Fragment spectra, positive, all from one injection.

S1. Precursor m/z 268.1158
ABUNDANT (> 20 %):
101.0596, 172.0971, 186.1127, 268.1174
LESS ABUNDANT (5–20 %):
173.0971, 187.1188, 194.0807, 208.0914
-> Ion C11H19NNaO5+, likely [M+Na]+ of C11H19NO5; structure open. Class: Carboxylic acids and derivatives. A better scan would help confirm this. Eluted at 11.9 min.
Assigned peaks: 101.0596 = C5H9O2+; 172.0971 = C8H14NO3+; 186.1127 = C9H16NO3+; 194.0807 = C10H12NO3+; 268.1174 = precursor
Ranked candidates for C11H19NO5 [M+Na]+: CCC(=O)OCCN(CCOC(C)=O)C(C)=O (in silico) (10%); 2-[formyl(2-propanoyloxyethyl)amino]ethyl propanoate, CCC(=O)OCCN(C=O)CCOC(=O)CC (8%); not listed (82%)

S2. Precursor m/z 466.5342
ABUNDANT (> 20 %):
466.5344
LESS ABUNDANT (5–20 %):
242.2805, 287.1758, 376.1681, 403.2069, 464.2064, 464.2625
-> Best ion formula, uncertain: C32H68N+. A better scan would help confirm this. Eluted at 12.3 min.

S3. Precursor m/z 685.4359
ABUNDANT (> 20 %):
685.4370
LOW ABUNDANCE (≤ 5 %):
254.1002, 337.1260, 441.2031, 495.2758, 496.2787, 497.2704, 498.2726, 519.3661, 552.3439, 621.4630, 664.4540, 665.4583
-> Best ion formula, uncertain: C42H63NaO4P+. Another ion of the same compound would help confirm this. Eluted at 11.3 min.

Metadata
Source: Cyanobacteria
Mass spectrometer: maXis
Dataset: Cyanobacteria Plate 32 33 34
